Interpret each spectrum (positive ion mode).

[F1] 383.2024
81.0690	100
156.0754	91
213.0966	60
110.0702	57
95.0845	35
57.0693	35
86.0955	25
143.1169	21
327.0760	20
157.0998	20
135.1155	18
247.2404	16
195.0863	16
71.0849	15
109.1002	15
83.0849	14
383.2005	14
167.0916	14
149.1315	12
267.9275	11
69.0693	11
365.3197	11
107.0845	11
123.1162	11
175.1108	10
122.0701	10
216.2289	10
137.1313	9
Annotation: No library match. Candidate ion formulas, none certain: C16H27N6O5+ (score 0.22, explains 88%). Low-mass fragments fit 167.0916 C7H11N4O+, 157.0998 C12H13+, 156.0754 C6H10N3O2+, 149.1315 C11H17+, 143.1169 C7H15N2O+, 137.1313 C10H17+, 135.1155 C10H15+, 123.1162 C9H15+, 122.0701 C6H8N3+, 110.0702 C5H8N3+, 109.1002 C8H13+, 107.0845 C8H11+, 95.0845 C7H11+, 86.0955 C5H12N+, 83.0849 C6H11+, 81.0690 C6H9+, 71.0849 C5H11+, 69.0693 C5H9+, 57.0693 C4H9+. RT 4.1 min.

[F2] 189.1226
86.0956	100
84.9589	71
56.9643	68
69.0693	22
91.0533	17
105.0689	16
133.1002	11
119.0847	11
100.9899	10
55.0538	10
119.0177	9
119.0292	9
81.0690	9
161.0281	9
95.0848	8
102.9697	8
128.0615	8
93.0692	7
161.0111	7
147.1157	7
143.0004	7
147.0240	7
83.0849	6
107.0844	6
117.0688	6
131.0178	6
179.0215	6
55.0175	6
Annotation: Likely formula C8H16N2O3 ([M+H]+, ion C8H17N2O3+). Some main peaks are unassigned, so the spectrum may be mixed. RT 4.2 min.

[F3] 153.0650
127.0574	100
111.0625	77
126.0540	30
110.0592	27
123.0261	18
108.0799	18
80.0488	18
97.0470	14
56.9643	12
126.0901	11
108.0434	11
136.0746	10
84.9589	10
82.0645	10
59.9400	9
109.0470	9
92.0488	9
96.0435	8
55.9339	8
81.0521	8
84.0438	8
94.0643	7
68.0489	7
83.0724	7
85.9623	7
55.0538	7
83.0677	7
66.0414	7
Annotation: Ion formula probably C7H9N2O2+. Some main peaks are unassigned, so the spectrum may be mixed. RT 4.2 min.

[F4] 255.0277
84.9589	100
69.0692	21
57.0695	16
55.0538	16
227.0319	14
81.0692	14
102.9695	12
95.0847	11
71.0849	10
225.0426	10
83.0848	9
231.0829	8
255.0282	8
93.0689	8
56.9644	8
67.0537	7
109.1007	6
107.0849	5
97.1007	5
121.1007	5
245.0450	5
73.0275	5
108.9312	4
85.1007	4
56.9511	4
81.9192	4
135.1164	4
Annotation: Reads as calcium adduct ion (CaC8H11N2O5+). Confidence 0.51. RT 4.2 min.

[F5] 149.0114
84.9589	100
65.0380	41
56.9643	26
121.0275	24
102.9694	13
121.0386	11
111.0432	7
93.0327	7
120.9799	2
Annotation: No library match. No formula scored well. Losses from the precursor: C2H6O to 102.9694. RT 4.2 min.

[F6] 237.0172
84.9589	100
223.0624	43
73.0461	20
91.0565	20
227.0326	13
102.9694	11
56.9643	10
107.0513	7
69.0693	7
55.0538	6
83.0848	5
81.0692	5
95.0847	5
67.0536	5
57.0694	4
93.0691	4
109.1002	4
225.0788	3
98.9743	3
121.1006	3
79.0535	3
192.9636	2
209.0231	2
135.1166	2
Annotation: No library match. No formula scored well. Low-mass fragments fit 69.0693 C5H9+, 55.0538 C4H7+. RT 4.1 min.

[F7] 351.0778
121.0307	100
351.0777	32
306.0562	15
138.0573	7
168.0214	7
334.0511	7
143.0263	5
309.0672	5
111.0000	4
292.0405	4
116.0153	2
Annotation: Ion formula probably C11H19N4O5S2+. Confidence 0.55. RT 4.1 min.
Peak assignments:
  m/z 121.0307 C4H9O2S+
  m/z 138.0573 C4H12NO2S+
  m/z 143.0263 C5H7N2OS+
  m/z 168.0214 C6H6N3OS+
  m/z 306.0562 C10H16N3O4S2+ (loss of CH3NO)
  m/z 309.0672 C9H17N4O4S2+ (loss of C2H2O)
  m/z 334.0511 C11H16N3O5S2+ (loss of NH3)
  m/z 351.0777 precursor

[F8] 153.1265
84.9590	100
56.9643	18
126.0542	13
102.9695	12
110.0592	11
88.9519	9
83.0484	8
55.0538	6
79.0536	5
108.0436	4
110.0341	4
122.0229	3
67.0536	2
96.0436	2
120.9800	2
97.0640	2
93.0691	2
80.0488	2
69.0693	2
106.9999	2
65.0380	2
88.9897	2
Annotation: Likely formula C10H16O ([M+H]+, ion C10H17O+). Some main peaks are unassigned, so the spectrum may be mixed. RT 4.2 min.

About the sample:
Sample origin: Homo sapiens
Instrument: Orbitrap Fusion Lumos
Preparation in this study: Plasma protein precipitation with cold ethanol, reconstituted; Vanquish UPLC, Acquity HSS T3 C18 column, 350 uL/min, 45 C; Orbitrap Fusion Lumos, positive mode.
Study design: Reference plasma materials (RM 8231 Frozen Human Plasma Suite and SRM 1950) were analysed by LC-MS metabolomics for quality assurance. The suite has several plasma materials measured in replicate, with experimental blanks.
Sample: material: plasma (NIST RM 8231 suite); group: suite 3 material A; method: C18 HSS T3, positive mode; extract: cold ethanol protein precipitation
Data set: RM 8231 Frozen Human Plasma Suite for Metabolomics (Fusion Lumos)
